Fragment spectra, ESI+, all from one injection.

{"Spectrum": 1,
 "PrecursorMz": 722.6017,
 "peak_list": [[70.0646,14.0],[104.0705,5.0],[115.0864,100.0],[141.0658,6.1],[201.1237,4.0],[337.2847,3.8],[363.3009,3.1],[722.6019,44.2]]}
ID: By mass alone: 141.0658 C6H9N2O2+, 115.0864 C5H11N2O+, 70.0646 C4H8N+. No formula scored well. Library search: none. It comes off at 1411 s.

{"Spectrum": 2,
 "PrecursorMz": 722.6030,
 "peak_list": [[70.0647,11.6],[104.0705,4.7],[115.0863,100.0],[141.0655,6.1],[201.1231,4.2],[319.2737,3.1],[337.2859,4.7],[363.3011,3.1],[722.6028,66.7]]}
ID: By mass alone: 141.0655 C6H9N2O2+, 115.0863 C5H11N2O+, 70.0647 C4H8N+. Tentative formulas, best first: C42H80N3O6+, score 0.09. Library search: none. It comes off at 1413 s.

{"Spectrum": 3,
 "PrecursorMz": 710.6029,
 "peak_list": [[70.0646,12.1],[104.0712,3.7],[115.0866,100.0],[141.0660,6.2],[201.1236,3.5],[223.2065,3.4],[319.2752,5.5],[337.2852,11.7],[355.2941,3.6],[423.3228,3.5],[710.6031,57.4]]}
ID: C41H80N3O6+; most likely C41H79N3O6 as [M+H]+. No structure assigned. (p = 0.88). It comes off at 1414 s.
Chance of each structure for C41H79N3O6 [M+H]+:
  CCCCCCCCCCCCCCCC(=O)OC(CCCCCCCCCCCCC)CC(=O)NC(CCCN)C(=O)NCCCC(=O)O (in silico) 0.11
  not listed 0.89
Fragment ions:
  m/z 70.0646 C4H8N+
  m/z 115.0866 C5H11N2O+
  m/z 141.0660 C6H9N2O2+
  m/z 319.2752 C20H35N2O+
  m/z 337.2852 C20H37N2O2+
  m/z 710.6031 precursor

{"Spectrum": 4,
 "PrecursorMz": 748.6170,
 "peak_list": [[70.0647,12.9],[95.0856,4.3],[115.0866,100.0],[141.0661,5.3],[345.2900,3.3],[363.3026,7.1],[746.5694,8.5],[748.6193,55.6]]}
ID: By mass alone: 115.0866 C5H11N2O+, 70.0647 C4H8N+. No formula scored well. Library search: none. It comes off at 1414 s.

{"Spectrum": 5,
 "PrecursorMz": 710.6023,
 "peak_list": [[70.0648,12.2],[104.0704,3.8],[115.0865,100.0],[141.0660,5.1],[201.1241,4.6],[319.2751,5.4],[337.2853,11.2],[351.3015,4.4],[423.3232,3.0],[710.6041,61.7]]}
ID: C41H80N3O6+; most likely C41H79N3O6 as [M+H]+. No structure assigned. (p = 0.90). It comes off at 1416 s.
Chance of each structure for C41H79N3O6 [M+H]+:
  CCCCCCCCCCCCCCCC(=O)OC(CCCCCCCCCCCCC)CC(=O)NC(CCCN)C(=O)NCCCC(=O)O (in silico) 0.11
  not listed 0.89
Fragment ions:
  m/z 70.0648 C4H8N+
  m/z 115.0865 C5H11N2O+
  m/z 141.0660 C6H9N2O2+
  m/z 201.1241 C9H17N2O3+
  m/z 319.2751 C20H35N2O+
  m/z 337.2853 C20H37N2O2+
  m/z 351.3015 C21H39N2O2+
  m/z 710.6041 precursor

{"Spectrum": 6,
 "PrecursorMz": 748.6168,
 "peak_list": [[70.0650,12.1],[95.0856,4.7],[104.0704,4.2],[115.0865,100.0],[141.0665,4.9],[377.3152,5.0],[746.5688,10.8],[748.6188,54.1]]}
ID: By mass alone: 115.0865 C5H11N2O+, 70.0650 C4H8N+. No formula scored well. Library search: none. It comes off at 1417 s.

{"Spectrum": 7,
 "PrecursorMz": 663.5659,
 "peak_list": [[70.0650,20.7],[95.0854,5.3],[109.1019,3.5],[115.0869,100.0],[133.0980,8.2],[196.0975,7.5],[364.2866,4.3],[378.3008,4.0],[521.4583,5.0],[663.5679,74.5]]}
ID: [M+H]+ of C40H74N2O5; a weak lead is CCCCCCCC=CCCCCCCCC(=O)OC(C=CCCCCCCCC)CCCCCCC(=O)NC(CCCN)C(=O)O or something close to it. (p = 0.52). It comes off at 1418 s.
Chance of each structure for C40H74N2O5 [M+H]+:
  CCCCCCCC=CCCCCCCCC(=O)OC(C=CCCCCCCCC)CCCCCCC(=O)NC(CCCN)C(=O)O 0.09
  CCCCCC=CCC=CCCCCCCCC(=O)OC(CCCCCCCC)CCCCCCCC(=O)NC(CCCN)C(=O)O 0.07
  CCCCC=CCC=CC(CCCCCCC(=O)NC(CCCN)C(=O)O)OC(=O)CCCCCCCCCCCCCCCCC 0.06
  CCCCCC=CCC=CCCCCCCCCCC(=O)OC(CCCCCCC)CCCCCCC(=O)NC(CCCN)C(=O)O 0.06
  CCCCCCC=CCC=CCCCCCCCC(=O)OC(CCCCCCCC)CCCCCCC(=O)NC(CCCN)C(=O)O 0.05
  not listed 0.67
Fragment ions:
  m/z 70.0650 C4H8N+
  m/z 95.0854 C7H11+
  m/z 115.0869 C5H11N2O+
  m/z 133.0980 C5H13N2O2+
  m/z 196.0975 C10H14NO3+
  m/z 378.3008 C23H40NO3+
  m/z 521.4583 C33H61O4+
  m/z 663.5679 precursor

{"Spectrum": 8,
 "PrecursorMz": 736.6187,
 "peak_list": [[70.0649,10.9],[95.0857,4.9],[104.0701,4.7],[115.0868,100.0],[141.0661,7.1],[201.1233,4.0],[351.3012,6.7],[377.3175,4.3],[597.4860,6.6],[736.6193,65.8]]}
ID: By mass alone: 115.0868 C5H11N2O+, 70.0649 C4H8N+. Tentative formulas, best first: C43H82N3O6+, score 0.09. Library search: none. It comes off at 1419 s.

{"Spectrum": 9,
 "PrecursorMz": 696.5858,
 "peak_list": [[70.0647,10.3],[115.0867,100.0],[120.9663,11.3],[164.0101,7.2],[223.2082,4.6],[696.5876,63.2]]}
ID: By mass alone: 115.0867 C5H11N2O+, 70.0647 C4H8N+. No formula scored well. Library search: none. It comes off at 1419 s.

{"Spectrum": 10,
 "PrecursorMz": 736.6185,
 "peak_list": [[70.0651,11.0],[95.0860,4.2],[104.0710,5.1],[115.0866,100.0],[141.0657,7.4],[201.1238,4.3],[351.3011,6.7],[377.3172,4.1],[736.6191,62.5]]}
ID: By mass alone: 141.0657 C6H9N2O2+, 115.0866 C5H11N2O+, 104.0710 C4H10NO2+, 70.0651 C4H8N+. Tentative formulas, best first: C43H82N3O6+, score 0.09. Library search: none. It comes off at 1420 s.

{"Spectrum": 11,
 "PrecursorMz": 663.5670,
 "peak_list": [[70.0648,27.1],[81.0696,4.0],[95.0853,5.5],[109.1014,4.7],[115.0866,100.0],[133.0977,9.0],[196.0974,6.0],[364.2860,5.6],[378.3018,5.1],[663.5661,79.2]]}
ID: C40H75N2O5+; most likely C40H74N2O5 as [M+H]+. No structure assigned. (p = 0.97). It comes off at 1421 s.
Chance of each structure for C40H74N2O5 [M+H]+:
  CCCCCCCC=CCCCCCCCC(=O)OC(C=CCCCCCCCC)CCCCCCC(=O)NC(CCCN)C(=O)O 0.08
  CCCCCC=CCC=CCCCCCCCC(=O)OC(CCCCCCCC)CCCCCCCC(=O)NC(CCCN)C(=O)O 0.04
  CCCCCC=CCC=CCCCCCCCCCCCC(=O)OC(CCCCCC)CCCCCC(=O)NC(CCCN)C(=O)O 0.03
  not listed 0.85
Fragment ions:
  m/z 70.0648 C4H8N+
  m/z 95.0853 C7H11+
  m/z 109.1014 C8H13+
  m/z 115.0866 C5H11N2O+
  m/z 133.0977 C5H13N2O2+
  m/z 196.0974 C10H14NO3+
  m/z 364.2860 C22H38NO3+
  m/z 378.3018 C23H40NO3+
  m/z 663.5661 precursor

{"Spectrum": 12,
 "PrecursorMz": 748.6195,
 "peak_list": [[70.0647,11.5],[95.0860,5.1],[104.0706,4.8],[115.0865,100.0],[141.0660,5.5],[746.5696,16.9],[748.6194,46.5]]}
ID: By mass alone: 115.0865 C5H11N2O+, 95.0860 C7H11+, 70.0647 C4H8N+. No formula scored well. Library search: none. It comes off at 1421 s.

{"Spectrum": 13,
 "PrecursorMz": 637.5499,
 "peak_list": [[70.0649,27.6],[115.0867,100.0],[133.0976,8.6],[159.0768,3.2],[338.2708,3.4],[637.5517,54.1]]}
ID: C38H73N2O5+; most likely C38H72N2O5 as [M+H]+. No structure assigned. Likely class: Carboxylic acids and derivatives. (p = 0.97). It comes off at 1422 s.
Chance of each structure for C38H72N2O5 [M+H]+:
  CCCCCCCCC=CCCCCCCCC(=O)OC(CCCCCCC)CCCCCCC(=O)NC(CCCN)C(=O)O 0.12
  CCCCCCC=CCCCCCCCC(=O)OC(CCCCCCCC)CCCCCCCC(=O)NC(CCCN)C(=O)O 0.04
  CCCCCCCCC=CCCCCCCCC(=O)OC(CCCCCCCCCCCC)CC(=O)NC(CCCN)C(=O)O (in silico) 0.04
  CCCCCCCCC=CCCCCCCCCCC(=O)OC(CCCCCC)CCCCCC(=O)NC(CCCN)C(=O)O 0.03
  not listed 0.77
Fragment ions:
  m/z 70.0649 C4H8N+
  m/z 115.0867 C5H11N2O+
  m/z 133.0976 C5H13N2O2+
  m/z 637.5517 precursor

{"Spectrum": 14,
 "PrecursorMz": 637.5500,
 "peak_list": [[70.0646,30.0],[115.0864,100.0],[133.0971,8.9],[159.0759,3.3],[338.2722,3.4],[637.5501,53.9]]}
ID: C38H73N2O5+; most likely C38H72N2O5 as [M+H]+. No structure assigned. Likely class: Carboxylic acids and derivatives. (p = 0.97). It comes off at 1424 s.
Chance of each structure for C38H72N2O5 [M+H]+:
  CCCCCCCCC=CCCCCCCCC(=O)OC(CCCCCCC)CCCCCCC(=O)NC(CCCN)C(=O)O 0.12
  CCCCCCC=CCCCCCCCC(=O)OC(CCCCCCCC)CCCCCCCC(=O)NC(CCCN)C(=O)O 0.04
  CCCCCCCCC=CCCCCCCCC(=O)OC(CCCCCCCCCCCC)CC(=O)NC(CCCN)C(=O)O (in silico) 0.04
  CCCCCCCCC=CCCCCCCCCCC(=O)OC(CCCCCC)CCCCCC(=O)NC(CCCN)C(=O)O 0.03
  not listed 0.77
Fragment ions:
  m/z 70.0646 C4H8N+
  m/z 115.0864 C5H11N2O+
  m/z 133.0971 C5H13N2O2+
  m/z 637.5501 precursor

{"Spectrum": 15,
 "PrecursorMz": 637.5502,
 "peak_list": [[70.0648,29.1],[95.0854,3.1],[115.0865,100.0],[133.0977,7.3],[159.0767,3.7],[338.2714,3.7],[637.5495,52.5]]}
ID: C38H73N2O5+; most likely C38H72N2O5 as [M+H]+. No structure assigned. Likely class: Carboxylic acids and derivatives. (p = 0.97). It comes off at 1425 s.
Chance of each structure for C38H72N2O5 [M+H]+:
  CCCCCCCCC=CCCCCCCCC(=O)OC(CCCCCCC)CCCCCCC(=O)NC(CCCN)C(=O)O 0.12
  CCCCCCC=CCCCCCCCC(=O)OC(CCCCCCCC)CCCCCCCC(=O)NC(CCCN)C(=O)O 0.04
  CCCCCCCCC=CCCCCCCCC(=O)OC(CCCCCCCCCCCC)CC(=O)NC(CCCN)C(=O)O (in silico) 0.04
  CCCCCCCCC=CCCCCCCCCCC(=O)OC(CCCCCC)CCCCCC(=O)NC(CCCN)C(=O)O 0.03
  not listed 0.77
Fragment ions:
  m/z 70.0648 C4H8N+
  m/z 115.0865 C5H11N2O+
  m/z 133.0977 C5H13N2O2+
  m/z 637.5495 precursor

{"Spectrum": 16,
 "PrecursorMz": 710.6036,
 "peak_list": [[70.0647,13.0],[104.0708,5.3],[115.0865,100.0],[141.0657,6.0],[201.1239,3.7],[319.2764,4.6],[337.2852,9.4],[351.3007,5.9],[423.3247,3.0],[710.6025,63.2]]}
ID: C41H80N3O6+; most likely C41H79N3O6 as [M+H]+. No structure assigned. (p = 0.90). It comes off at 1430 s.
Chance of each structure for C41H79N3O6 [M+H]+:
  CCCCCCCCCCCCCCCC(=O)OC(CCCCCCCCCCCCC)CC(=O)NC(CCCN)C(=O)NCCCC(=O)O (in silico) 0.11
  not listed 0.89
Fragment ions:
  m/z 70.0647 C4H8N+
  m/z 104.0708 C4H10NO2+
  m/z 115.0865 C5H11N2O+
  m/z 141.0657 C6H9N2O2+
  m/z 337.2852 C20H37N2O2+
  m/z 351.3007 C21H39N2O2+
  m/z 710.6025 precursor

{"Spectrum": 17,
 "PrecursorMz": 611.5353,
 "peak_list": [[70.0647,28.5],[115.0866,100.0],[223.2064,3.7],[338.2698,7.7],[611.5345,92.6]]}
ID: C36H71N2O5+; most likely C36H70N2O5 as [M+H]+. No structure assigned. Likely class: Carboxylic acids and derivatives. (p = 0.81). It comes off at 1431 s.
Chance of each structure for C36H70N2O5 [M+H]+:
  5-amino-2-(9-decanoyloxyhenicosanoylamino)pentanoic acid, CCCCCCCCCCCCC(CCCCCCCC(=O)NC(CCCN)C(=O)O)OC(=O)CCCCCCCCC 0.24
  5-amino-2-(7-henicosanoyloxydecanoylamino)pentanoic acid, CCCCCCCCCCCCCCCCCCCCC(=O)OC(CCC)CCCCCC(=O)NC(CCCN)C(=O)O 0.10
  5-amino-2-(9-undecanoyloxyicosanoylamino)pentanoic acid, CCCCCCCCCCCC(CCCCCCCC(=O)NC(CCCN)C(=O)O)OC(=O)CCCCCCCCCC 0.06
  5-amino-2-(9-dodecanoyloxynonadecanoylamino)pentanoic acid, CCCCCCCCCCCC(=O)OC(CCCCCCCCCC)CCCCCCCC(=O)NC(CCCN)C(=O)O 0.06
  5-amino-2-(9-tridecanoyloxyoctadecanoylamino)pentanoic acid, CCCCCCCCCCCCC(=O)OC(CCCCCCCCC)CCCCCCCC(=O)NC(CCCN)C(=O)O 0.06
  not listed 0.48
Fragment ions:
  m/z 70.0647 C4H8N+
  m/z 115.0866 C5H11N2O+
  m/z 338.2698 C20H36NO3+
  m/z 611.5345 precursor

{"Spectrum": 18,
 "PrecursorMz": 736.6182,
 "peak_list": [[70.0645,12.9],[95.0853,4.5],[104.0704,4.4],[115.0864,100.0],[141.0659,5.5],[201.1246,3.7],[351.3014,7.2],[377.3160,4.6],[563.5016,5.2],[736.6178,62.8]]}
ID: By mass alone: 115.0864 C5H11N2O+, 70.0645 C4H8N+. Tentative formulas, best first: C43H82N3O6+, score 0.08. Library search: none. It comes off at 1434 s.

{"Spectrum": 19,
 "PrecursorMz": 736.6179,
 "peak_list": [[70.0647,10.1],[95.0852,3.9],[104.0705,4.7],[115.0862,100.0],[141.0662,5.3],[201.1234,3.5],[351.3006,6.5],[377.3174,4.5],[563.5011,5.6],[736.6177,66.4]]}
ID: By mass alone: 115.0862 C5H11N2O+, 70.0647 C4H8N+. No formula scored well. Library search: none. It comes off at 1435 s.

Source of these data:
Species: Vibrio
Mass spectrometer: impact II
Sample: medium: agar; strain: MCA32; extract: Lyophilized
Title: Bacterial Isolates from Scleractinia Coral
MassIVE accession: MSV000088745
